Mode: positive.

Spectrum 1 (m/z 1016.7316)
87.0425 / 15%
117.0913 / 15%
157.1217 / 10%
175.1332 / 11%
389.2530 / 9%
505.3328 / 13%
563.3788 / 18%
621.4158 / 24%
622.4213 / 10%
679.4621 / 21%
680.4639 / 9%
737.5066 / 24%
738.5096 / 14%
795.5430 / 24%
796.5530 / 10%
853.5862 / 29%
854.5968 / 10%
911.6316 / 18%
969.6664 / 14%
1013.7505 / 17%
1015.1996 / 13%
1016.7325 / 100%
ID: Fragments with one fitting formula: 157.1217 C9H17O2+, 117.0913 C6H13O2+. Formula: undetermined. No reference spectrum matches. RT 620 s.

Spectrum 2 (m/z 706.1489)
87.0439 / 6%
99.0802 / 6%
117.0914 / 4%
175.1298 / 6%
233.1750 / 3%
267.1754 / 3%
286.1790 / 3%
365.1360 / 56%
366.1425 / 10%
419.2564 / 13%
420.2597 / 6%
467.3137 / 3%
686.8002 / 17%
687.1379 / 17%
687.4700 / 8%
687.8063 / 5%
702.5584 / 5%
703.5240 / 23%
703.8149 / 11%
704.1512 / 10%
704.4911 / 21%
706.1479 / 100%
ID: Fragments with one fitting formula: 99.0802 C6H11O+, 87.0439 C4H7O2+. Formula: undetermined. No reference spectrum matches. RT 623 s.

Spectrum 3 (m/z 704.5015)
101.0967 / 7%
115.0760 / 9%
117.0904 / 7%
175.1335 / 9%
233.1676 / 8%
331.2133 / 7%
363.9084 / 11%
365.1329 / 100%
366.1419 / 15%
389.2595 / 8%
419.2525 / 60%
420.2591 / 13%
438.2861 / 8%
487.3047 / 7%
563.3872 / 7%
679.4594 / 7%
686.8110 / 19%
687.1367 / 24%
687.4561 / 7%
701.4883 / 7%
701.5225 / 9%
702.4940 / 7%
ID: Fragments with one fitting formula: 117.0904 C6H13O2+. Formula: undetermined. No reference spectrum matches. RT 623 s.

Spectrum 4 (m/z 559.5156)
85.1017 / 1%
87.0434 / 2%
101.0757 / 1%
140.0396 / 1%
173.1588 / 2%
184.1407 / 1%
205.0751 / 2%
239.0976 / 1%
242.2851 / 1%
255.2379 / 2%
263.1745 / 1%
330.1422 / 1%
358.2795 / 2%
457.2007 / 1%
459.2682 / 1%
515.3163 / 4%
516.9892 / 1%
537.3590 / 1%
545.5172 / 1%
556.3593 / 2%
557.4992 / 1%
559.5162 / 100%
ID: Ion formula probably C34H68N2NaO2+. This ion alone may not settle the call. RT 625 s.

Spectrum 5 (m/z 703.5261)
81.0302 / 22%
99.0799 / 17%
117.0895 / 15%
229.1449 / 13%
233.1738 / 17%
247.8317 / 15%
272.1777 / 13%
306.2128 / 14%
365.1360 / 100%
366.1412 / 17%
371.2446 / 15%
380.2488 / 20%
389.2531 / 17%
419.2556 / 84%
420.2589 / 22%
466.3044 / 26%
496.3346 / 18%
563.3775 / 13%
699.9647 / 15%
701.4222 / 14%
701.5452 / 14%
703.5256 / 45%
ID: Ion formula probably C44H72NaO5+. This ion alone may not settle the call. RT 625 s.

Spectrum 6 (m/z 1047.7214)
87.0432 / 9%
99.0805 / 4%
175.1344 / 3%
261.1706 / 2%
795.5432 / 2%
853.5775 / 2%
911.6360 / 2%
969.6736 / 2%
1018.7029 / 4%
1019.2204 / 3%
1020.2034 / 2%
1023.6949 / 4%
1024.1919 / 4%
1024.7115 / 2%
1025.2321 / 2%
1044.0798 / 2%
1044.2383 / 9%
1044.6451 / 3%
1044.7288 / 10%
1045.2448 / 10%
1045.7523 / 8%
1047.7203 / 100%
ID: Losses from the precursor: C6H6 to 969.6736. Fragments with one fitting formula: 99.0805 C6H11O+. Formula: undetermined. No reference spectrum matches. RT 625 s.

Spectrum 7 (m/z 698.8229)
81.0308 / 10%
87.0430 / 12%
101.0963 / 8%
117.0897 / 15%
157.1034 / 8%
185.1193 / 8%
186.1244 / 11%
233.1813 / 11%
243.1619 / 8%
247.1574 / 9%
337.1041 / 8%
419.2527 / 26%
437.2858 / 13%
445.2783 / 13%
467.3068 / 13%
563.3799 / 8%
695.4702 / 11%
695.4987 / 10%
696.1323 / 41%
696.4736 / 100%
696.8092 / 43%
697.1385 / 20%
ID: Fragments with one fitting formula: 101.0963 C6H13O+. Formula: undetermined. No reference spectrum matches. RT 626 s.

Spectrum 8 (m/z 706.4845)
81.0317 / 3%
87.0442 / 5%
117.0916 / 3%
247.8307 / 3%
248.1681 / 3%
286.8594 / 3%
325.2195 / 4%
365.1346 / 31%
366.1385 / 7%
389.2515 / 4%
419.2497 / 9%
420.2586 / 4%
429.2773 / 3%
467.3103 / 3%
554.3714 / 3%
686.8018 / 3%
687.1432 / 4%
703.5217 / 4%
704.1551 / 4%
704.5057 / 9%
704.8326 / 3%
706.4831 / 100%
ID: Fragments with one fitting formula: 87.0442 C4H7O2+. Formula: undetermined. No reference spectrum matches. RT 626 s.

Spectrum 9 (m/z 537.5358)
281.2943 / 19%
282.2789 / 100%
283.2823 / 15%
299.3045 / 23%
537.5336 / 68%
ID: Assigned ions: 299.3045 C18H39N2O+, 282.2789 C18H36NO+, 281.2943 C18H37N2+. Tentatively N-[2-(hexadecanoylamino)ethyl]hexadecanamide, CCCCCCCCCCCCCCCC(=O)NCCNC(=O)CCCCCCCCCCCCCCC or a related isomer (C34H68N2O2, [M+H]+). RT 626 s.
Chance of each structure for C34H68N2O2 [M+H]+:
N-[2-(hexadecanoylamino)ethyl]hexadecanamide, CCCCCCCCCCCCCCCC(=O)NCCNC(=O)CCCCCCCCCCCCCCC (0.67)
other (0.33)

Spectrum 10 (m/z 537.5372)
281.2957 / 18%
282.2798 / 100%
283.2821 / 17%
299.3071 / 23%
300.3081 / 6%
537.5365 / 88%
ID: Ion formula C34H69N2O2+; adduct and structure open. RT 628 s.

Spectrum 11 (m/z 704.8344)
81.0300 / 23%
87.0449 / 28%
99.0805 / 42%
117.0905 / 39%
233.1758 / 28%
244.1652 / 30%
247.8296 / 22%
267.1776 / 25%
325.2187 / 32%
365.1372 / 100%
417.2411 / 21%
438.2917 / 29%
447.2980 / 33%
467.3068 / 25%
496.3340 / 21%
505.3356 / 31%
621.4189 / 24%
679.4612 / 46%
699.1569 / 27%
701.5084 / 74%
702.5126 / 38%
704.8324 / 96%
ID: Fragments with one fitting formula: 117.0905 C6H13O2+, 99.0805 C6H11O+. Formula: undetermined. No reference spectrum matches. RT 630 s.

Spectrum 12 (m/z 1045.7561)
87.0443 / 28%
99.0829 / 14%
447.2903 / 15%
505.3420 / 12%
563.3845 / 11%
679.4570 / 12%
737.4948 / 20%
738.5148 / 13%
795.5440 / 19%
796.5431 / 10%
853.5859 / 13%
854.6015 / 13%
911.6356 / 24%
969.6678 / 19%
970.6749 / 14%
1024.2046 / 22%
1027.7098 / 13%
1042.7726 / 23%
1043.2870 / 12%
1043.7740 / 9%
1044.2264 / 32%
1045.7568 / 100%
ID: Fragments with one fitting formula: 87.0443 C4H7O2+. Formula: undetermined. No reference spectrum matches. RT 631 s.

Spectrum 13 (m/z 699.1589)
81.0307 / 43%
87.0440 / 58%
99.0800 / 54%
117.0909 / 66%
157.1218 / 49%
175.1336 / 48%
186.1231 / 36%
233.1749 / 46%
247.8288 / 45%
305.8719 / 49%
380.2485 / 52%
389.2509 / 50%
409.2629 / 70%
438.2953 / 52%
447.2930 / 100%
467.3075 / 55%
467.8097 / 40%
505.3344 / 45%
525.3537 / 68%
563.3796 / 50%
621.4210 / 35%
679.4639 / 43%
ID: Fragments with one fitting formula: 157.1218 C9H17O2+, 117.0909 C6H13O2+, 99.0800 C6H11O+, 87.0440 C4H7O2+. Formula: undetermined. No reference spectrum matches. RT 631 s.

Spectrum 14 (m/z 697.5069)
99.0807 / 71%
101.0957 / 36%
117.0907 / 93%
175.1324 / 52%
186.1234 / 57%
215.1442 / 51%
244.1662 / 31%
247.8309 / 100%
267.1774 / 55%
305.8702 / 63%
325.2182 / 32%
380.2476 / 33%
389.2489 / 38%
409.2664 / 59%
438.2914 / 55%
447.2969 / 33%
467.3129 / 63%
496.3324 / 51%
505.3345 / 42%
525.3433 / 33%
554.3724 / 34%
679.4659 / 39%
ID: Fragments with one fitting formula: 117.0907 C6H13O2+, 101.0957 C6H13O+, 99.0807 C6H11O+. Formula: undetermined. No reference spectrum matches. RT 635 s.

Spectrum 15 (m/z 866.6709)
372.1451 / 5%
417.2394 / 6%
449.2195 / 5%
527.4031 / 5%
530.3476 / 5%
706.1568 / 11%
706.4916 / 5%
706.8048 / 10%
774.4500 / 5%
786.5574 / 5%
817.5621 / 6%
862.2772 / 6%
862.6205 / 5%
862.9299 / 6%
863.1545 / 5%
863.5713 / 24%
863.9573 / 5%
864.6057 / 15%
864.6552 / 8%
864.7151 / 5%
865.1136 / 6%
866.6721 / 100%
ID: Ion formula probably C48H93NNaO10+. This ion alone may not settle the call. RT 636 s.

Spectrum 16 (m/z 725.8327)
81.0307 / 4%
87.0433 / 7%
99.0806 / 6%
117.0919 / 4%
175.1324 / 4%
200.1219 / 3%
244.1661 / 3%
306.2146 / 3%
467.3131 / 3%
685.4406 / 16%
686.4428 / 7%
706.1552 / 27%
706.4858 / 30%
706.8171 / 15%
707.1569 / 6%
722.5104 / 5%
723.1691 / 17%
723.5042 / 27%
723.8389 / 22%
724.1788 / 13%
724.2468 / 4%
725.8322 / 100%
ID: Fragments with one fitting formula: 99.0806 C6H11O+, 87.0433 C4H7O2+. Formula: undetermined. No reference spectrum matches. RT 642 s.

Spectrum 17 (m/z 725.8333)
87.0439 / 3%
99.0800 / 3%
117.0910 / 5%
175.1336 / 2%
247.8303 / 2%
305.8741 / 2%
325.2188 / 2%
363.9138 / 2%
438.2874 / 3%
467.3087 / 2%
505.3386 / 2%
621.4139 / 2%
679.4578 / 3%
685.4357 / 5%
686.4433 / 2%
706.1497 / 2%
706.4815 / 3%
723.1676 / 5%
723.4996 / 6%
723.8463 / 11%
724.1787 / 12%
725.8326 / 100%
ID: Fragments with one fitting formula: 117.0910 C6H13O2+, 99.0800 C6H11O+, 87.0439 C4H7O2+. Formula: undetermined. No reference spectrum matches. RT 646 s.

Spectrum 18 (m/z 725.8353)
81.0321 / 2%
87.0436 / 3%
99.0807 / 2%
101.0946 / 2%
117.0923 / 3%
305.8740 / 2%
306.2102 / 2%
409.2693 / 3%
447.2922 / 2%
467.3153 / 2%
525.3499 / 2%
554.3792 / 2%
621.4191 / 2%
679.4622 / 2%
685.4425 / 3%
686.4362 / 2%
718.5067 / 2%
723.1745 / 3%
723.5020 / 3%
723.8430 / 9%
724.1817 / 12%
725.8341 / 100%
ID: Fragments with one fitting formula: 99.0807 C6H11O+, 87.0436 C4H7O2+. Formula: undetermined. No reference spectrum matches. RT 647 s.

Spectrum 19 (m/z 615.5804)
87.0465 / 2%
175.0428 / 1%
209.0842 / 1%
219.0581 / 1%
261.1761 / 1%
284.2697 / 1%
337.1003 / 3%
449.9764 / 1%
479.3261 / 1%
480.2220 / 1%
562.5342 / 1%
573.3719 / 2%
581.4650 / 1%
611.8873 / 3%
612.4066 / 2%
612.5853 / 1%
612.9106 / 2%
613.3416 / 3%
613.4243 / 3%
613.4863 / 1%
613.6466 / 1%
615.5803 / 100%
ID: Ion formula probably C38H76N2NaO2+. This ion alone may not settle the call. RT 649 s.

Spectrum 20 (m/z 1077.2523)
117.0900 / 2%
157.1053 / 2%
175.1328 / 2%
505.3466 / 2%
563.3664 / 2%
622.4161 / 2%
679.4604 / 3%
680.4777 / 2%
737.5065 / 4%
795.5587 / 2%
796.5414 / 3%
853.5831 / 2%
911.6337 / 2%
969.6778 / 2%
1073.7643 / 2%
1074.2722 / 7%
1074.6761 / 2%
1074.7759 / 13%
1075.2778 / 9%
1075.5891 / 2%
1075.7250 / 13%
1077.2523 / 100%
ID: Formula: undetermined. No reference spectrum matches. RT 649 s.

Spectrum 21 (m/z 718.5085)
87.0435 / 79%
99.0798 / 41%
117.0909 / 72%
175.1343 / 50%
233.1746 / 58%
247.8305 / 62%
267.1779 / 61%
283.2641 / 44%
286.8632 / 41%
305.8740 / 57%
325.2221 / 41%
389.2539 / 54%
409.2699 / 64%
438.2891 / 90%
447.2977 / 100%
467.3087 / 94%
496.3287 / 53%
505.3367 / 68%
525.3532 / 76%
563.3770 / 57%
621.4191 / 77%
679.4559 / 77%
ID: Fragments with one fitting formula: 117.0909 C6H13O2+, 87.0435 C4H7O2+. Formula: undetermined. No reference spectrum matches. RT 649 s.

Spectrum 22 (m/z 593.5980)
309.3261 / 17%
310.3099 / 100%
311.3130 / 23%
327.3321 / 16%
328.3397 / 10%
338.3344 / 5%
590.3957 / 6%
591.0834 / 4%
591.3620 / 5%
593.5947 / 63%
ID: Tentatively CCCCCCCCCCCCCCCCCC(=O)NCCNC(=O)CCCCCCCCCCCCCCCCC or a related isomer (C38H76N2O2, [M+H]+). A better scan would help confirm this. RT 653 s.
Chance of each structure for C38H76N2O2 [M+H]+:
CCCCCCCCCCCCCCCCCC(=O)NCCNC(=O)CCCCCCCCCCCCCCCCC (0.62)
CC(C)CCCCCCCCCCCCCCC(=O)NCCNC(=O)CCCCCCCCCCCCCCC(C)C (0.05)
other (0.33)

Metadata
Sample origin: Homo sapiens
MS platform: maXis
Preparation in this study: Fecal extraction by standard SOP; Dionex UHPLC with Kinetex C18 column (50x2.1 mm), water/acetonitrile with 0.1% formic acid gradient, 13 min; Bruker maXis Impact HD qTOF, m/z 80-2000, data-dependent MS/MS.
This injection: material: feces
Data set: Danone fermentation study
Accession: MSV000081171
